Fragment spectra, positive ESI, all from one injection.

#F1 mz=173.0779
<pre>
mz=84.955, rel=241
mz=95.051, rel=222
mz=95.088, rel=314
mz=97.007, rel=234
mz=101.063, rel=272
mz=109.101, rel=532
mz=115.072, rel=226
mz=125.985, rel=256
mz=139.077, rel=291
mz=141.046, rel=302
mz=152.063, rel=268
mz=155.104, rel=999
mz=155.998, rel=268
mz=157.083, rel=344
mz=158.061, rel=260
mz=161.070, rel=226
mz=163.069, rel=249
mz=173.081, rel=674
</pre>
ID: Not annotated. RT 79 s.

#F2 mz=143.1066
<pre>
mz=81.070, rel=79, label=C6H9+ (C2H6O2 lost)
mz=83.049, rel=89, label=C5H7O+ (C3H8O lost)
mz=83.084, rel=109
mz=84.962, rel=78
mz=85.064, rel=244, label=C5H9O+ (C3H6O lost)
mz=97.102, rel=90, label=C7H13+ (CH2O2 lost)
mz=97.971, rel=65
mz=107.086, rel=196, label=C8H11+ (2 H2O lost)
mz=110.038, rel=93
mz=114.091, rel=103
mz=122.020, rel=92
mz=124.040, rel=103
mz=124.989, rel=96
mz=125.056, rel=75
mz=125.096, rel=649, label=C8H13O+ (H2O lost)
mz=126.098, rel=121
mz=131.063, rel=65
mz=143.107, rel=999, label=C8H15O2+ (precursor)
</pre>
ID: The ion is C8H15O2+. This scan alone may not settle the call. RT 85 s.
Chance of each structure for C8H14O2 [M+H]+: 0.20 CCCC1CCCC(=O)O1; 0.12 4,6-dimethyloxepan-2-one, CC1COC(=O)CC(C)C1; 0.05 gamma-Octanolactone, CCCCC1CCC(=O)O1; 0.63 none of these

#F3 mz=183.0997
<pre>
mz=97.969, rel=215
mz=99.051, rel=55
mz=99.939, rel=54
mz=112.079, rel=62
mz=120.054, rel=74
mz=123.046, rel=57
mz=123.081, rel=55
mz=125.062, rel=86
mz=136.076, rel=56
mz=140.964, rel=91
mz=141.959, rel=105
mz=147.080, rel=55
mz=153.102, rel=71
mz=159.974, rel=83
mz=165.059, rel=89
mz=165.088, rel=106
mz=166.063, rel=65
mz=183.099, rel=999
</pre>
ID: Tentative composition C6H11N6O+. This scan alone may not settle the call. RT 82 s.

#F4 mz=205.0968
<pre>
mz=92.061, rel=53
mz=101.009, rel=50
mz=109.104, rel=55
mz=110.109, rel=56
mz=115.057, rel=49
mz=118.066, rel=63, label=C8H8N+ (C3H5NO2 lost)
mz=132.080, rel=64, label=C9H10N+ (C2H3NO2 lost)
mz=144.080, rel=92, label=C10H10N+ (CH3NO2 lost)
mz=146.060, rel=342, label=C9H8NO+ (C2H5NO lost)
mz=161.067, rel=55
mz=169.126, rel=85
mz=170.063, rel=57
mz=174.090, rel=51
mz=175.078, rel=57
mz=187.098, rel=66
mz=188.071, rel=999, label=C11H10NO2+ (NH3 lost)
mz=189.074, rel=175
mz=205.098, rel=251, label=C11H13N2O2+ (precursor)
</pre>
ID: Likely formula C11H12N2O2 ([M+H]+, ion C11H13N2O2+). RT 84 s.
Chance of each structure for C11H12N2O2 [M+H]+: 0.13 2-(1H-indol-3-ylmethylamino)acetic acid, O=C(O)CNCc1c[nH]c2ccccc12; 0.12 Tryptophan, NC(Cc1c[nH]c2ccccc12)C(=O)O; 0.75 none of these

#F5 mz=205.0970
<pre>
mz=87.044, rel=50, label=C4H7O2+
mz=115.074, rel=55
mz=132.061, rel=51
mz=144.079, rel=91
mz=146.060, rel=255, label=C9H8NO+ (C2H5NO lost)
mz=153.055, rel=51
mz=159.092, rel=80, label=C10H11N2+ (CH2O2 lost)
mz=169.015, rel=57
mz=169.095, rel=56
mz=170.058, rel=70
mz=172.068, rel=53
mz=172.112, rel=53
mz=181.079, rel=61
mz=183.053, rel=57
mz=188.070, rel=999, label=C11H10NO2+ (NH3 lost)
mz=189.076, rel=94
mz=194.065, rel=62
mz=205.097, rel=248, label=C11H13N2O2+ (precursor)
</pre>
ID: [M+H]+ of C11H12N2O2; best candidate, uncertain: 2-(1H-indol-3-ylmethylamino)acetic acid, O=C(O)CNCc1c[nH]c2ccccc12. RT 82 s.
Chance of each structure for C11H12N2O2 [M+H]+: 0.63 2-(1H-indol-3-ylmethylamino)acetic acid, O=C(O)CNCc1c[nH]c2ccccc12; 0.11 Tryptophan, NC(Cc1c[nH]c2ccccc12)C(=O)O; 0.26 none of these

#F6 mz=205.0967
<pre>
mz=93.017, rel=35
mz=109.064, rel=45, label=C7H9O+ (C4H4N2O lost)
mz=118.067, rel=39
mz=129.022, rel=34
mz=130.083, rel=38
mz=132.079, rel=54
mz=144.044, rel=40
mz=144.081, rel=58, label=C10H10N+ (CH3NO2 lost)
mz=145.051, rel=38
mz=146.060, rel=228, label=C9H8NO+ (C2H5NO lost)
mz=147.062, rel=44
mz=159.091, rel=81, label=C10H11N2+ (CH2O2 lost)
mz=160.077, rel=35
mz=170.064, rel=37
mz=187.100, rel=67
mz=188.070, rel=999, label=C11H10NO2+ (NH3 lost)
mz=189.074, rel=77
mz=205.095, rel=267
</pre>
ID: [M+H]+ of C11H12N2O2; best candidate, uncertain: 2-(1H-indol-3-ylmethylamino)acetic acid, O=C(O)CNCc1c[nH]c2ccccc12. This scan alone may not settle the call. RT 79 s.
Chance of each structure for C11H12N2O2 [M+H]+: 0.59 2-(1H-indol-3-ylmethylamino)acetic acid, O=C(O)CNCc1c[nH]c2ccccc12; 0.10 Tryptophan, NC(Cc1c[nH]c2ccccc12)C(=O)O; 0.31 none of these

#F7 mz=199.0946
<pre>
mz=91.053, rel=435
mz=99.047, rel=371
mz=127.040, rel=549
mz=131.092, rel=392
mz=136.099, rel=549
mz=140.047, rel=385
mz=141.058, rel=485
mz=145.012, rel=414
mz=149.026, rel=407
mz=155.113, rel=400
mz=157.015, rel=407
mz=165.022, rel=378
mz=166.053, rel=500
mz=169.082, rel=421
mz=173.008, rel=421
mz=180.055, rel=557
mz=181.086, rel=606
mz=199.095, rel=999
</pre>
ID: Tentative composition C8H16NaO4+. Another ion of the same compound would help confirm this. Some main peaks are unassigned, so the spectrum may be mixed. RT 79 s.

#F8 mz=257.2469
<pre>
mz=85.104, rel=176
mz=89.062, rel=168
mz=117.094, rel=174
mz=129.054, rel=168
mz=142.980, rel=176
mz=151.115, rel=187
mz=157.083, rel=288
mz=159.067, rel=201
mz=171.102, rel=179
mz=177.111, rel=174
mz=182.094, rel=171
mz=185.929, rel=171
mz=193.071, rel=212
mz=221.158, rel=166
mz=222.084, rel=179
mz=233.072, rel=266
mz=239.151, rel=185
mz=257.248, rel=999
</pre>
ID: Tentative composition C16H33O2+. This scan alone may not settle the call. Some main peaks are unassigned, so the spectrum may be mixed. RT 88 s.

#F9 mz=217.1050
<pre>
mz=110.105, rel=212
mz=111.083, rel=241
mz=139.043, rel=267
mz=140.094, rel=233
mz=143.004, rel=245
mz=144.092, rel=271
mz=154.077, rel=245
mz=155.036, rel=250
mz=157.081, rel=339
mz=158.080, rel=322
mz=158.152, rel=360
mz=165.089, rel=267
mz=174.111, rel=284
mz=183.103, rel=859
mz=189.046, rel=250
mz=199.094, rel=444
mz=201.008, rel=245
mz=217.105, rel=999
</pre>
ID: Tentative composition C6H13N6O3+. Some main peaks are unassigned, so the spectrum may be mixed. RT 81 s.

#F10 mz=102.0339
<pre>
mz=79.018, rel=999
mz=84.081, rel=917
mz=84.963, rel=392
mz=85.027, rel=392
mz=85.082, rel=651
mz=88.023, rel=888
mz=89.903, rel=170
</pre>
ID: No confident match or formula. RT 81 s.

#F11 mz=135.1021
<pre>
mz=89.060, rel=333, label=C4H9O2+ (C2H6O lost)
mz=90.062, rel=46
mz=91.072, rel=37
mz=93.038, rel=49
mz=95.016, rel=26
mz=112.116, rel=40
mz=114.042, rel=38
mz=114.089, rel=45
mz=117.091, rel=152, label=C6H13O2+ (H2O lost)
mz=135.102, rel=999, label=C6H15O3+ (precursor)
</pre>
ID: Likely formula C6H14O3 ([M+H]+, ion C6H15O3+). This scan alone may not settle the call. RT 83 s.
Chance of each structure for C6H14O3 [M+H]+: 0.35 2-(2-Ethoxyethoxy)ethanol, CCOCCOCCO; 0.65 none of these

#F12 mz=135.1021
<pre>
mz=89.060, rel=465, label=C4H9O2+ (C2H6O lost)
mz=90.064, rel=73
mz=91.072, rel=21
mz=93.038, rel=98
mz=94.037, rel=52
mz=105.092, rel=51, label=C5H13O2+ (CH2O lost)
mz=113.021, rel=66
mz=116.068, rel=64
mz=117.091, rel=134, label=C6H13O2+ (H2O lost)
mz=120.045, rel=43
mz=124.053, rel=61
mz=125.029, rel=41
mz=126.065, rel=66
mz=135.103, rel=999, label=C6H15O3+ (precursor)
</pre>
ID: Likely formula C6H14O3 ([M+H]+, ion C6H15O3+). RT 82 s.
Chance of each structure for C6H14O3 [M+H]+: 0.17 2-(2-Ethoxyethoxy)ethanol, CCOCCOCCO; 0.83 none of these

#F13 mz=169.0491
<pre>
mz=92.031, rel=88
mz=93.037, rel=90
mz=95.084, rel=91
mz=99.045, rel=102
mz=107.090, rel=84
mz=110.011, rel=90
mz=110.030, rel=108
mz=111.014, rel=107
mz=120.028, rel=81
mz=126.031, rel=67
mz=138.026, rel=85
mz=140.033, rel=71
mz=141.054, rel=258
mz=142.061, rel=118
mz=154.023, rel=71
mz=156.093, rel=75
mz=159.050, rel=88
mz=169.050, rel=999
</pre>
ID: Tentative composition C8H9O4+. RT 76 s.

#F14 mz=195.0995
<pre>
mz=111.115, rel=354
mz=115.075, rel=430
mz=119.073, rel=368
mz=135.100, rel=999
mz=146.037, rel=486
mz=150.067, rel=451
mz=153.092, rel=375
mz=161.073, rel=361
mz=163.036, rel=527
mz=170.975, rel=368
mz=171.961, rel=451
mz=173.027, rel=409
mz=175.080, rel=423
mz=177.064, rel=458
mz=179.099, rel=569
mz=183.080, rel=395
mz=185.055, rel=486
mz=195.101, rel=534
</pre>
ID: Fragments with one fitting formula: 153.092 C9H13O2+. RT 76 s.

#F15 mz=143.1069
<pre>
mz=83.085, rel=50, label=C6H11+ (C2H4O2 lost)
mz=84.958, rel=82
mz=91.057, rel=51
mz=97.066, rel=65
mz=97.101, rel=81, label=C7H13+ (CH2O2 lost)
mz=101.091, rel=55
mz=102.089, rel=74
mz=107.086, rel=94, label=C8H11+ (2 H2O lost)
mz=111.121, rel=53
mz=114.104, rel=47
mz=115.085, rel=72
mz=123.026, rel=66
mz=123.967, rel=66
mz=125.056, rel=84
mz=125.096, rel=597, label=C8H13O+ (H2O lost)
mz=125.984, rel=99
mz=126.101, rel=76
mz=143.106, rel=999, label=C8H15O2+ (precursor)
</pre>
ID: Likely formula C8H14O2 ([M+H]+, ion C8H15O2+). Likely class: Lactones. RT 87 s.
Chance of each structure for C8H14O2 [M+H]+: 0.29 CCCC1CCCC(=O)O1; 0.06 gamma-Octanolactone, CCCCC1CCC(=O)O1; 0.04 4,5,6-trimethyloxan-2-one, CC1CC(=O)OC(C)C1C; 0.61 none of these

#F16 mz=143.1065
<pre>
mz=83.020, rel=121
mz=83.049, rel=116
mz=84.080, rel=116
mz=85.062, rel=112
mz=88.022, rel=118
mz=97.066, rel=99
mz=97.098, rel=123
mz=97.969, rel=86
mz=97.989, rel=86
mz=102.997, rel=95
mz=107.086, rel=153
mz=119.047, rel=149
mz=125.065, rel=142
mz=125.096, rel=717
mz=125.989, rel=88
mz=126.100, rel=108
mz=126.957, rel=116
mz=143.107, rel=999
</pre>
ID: Precursor loses H2O to 125.096, 2 H2O to 107.086. RT 84 s.

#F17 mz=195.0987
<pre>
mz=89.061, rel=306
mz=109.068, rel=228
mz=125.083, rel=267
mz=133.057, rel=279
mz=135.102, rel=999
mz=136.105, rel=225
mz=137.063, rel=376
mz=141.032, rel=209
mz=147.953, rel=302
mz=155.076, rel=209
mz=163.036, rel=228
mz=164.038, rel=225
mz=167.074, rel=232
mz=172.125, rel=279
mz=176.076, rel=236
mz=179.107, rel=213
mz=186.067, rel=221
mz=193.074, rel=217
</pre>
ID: No confident match or formula. RT 82 s.

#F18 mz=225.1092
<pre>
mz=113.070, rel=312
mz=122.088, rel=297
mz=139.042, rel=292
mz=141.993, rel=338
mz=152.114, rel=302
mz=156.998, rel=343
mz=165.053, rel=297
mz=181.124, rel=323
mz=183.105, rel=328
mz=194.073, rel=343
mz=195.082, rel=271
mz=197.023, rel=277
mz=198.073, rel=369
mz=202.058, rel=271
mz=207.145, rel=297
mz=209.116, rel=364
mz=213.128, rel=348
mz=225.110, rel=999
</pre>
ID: No annotation. RT 76 s.

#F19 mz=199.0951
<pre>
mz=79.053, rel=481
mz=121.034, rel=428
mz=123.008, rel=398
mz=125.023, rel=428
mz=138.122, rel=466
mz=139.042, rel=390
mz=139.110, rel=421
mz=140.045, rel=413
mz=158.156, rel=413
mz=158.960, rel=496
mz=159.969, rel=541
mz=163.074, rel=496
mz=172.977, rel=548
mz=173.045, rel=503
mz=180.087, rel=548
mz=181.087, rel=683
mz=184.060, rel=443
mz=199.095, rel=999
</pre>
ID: Precursor loses 2 H2O to 163.074. Fragments with one fitting formula: 140.045 C5H6N3O2+. RT 78 s.

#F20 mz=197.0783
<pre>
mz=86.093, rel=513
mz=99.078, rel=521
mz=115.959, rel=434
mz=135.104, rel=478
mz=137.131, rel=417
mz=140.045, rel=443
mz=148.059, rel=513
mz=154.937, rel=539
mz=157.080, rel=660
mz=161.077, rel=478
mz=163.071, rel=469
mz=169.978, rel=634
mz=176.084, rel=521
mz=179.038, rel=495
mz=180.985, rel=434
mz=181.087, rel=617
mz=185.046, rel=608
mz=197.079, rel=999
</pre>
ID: Tentative composition C8H14NaO4+. This spectrum alone may not be enough to confirm it. Some main peaks are unassigned, so the spectrum may be mixed. RT 77 s.

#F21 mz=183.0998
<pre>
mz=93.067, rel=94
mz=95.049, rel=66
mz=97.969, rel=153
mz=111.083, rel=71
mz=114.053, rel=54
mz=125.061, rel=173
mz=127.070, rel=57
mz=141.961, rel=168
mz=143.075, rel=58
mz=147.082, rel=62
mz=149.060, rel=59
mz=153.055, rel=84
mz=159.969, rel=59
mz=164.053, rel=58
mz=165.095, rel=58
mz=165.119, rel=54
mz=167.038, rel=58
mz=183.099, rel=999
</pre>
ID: Tentative composition C6H11N6O+. This scan alone may not settle the call. RT 84 s.

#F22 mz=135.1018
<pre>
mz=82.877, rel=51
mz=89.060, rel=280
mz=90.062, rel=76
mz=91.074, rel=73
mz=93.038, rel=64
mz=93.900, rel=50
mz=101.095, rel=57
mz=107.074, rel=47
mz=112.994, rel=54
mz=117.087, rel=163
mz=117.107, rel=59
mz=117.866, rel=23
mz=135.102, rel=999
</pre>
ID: Likely formula C6H14O3 ([M+H]+, ion C6H15O3+). RT 86 s.

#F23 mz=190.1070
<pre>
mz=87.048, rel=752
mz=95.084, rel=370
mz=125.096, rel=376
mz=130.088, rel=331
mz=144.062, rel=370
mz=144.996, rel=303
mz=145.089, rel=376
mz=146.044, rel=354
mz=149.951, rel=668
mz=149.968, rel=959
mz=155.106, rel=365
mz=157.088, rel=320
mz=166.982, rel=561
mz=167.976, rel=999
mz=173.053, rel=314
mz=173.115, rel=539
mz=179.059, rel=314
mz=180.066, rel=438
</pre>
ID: Tentative composition C8H16NO4+. This scan alone may not settle the call. Some main peaks are unassigned, so the spectrum may be mixed. RT 83 s.

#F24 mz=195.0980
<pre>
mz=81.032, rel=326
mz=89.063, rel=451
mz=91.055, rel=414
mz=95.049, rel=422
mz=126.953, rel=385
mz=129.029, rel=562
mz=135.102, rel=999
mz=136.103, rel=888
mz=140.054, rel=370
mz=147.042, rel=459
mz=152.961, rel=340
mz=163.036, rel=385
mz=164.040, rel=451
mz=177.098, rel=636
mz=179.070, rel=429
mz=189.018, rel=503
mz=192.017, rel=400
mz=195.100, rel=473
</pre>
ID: Unknown. RT 86 s.

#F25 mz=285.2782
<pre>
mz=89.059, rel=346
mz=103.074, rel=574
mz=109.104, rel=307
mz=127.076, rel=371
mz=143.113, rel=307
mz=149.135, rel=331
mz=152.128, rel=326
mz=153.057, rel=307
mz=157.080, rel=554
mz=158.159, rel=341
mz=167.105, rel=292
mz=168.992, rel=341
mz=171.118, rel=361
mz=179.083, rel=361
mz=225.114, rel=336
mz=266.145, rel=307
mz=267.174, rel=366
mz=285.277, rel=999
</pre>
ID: Tentative composition C18H37O2+. Some main peaks are unassigned, so the spectrum may be mixed. RT 77 s.

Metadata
Sample origin: Homo sapiens
Acquired on: maXis
Study design: MS/MS data were collected from the skin of people living in towns and from surfaces in their homes (walls and floors of living room, bedroom, kitchen and bathroom). The study looks at how urbanization and house features shape the chemistry of skin and the built environment.
Material: skin of right hand
Project: Amazon urbanization skin and environmental samples
Keywords: Amazon, skin, environment, urbanization
Accession: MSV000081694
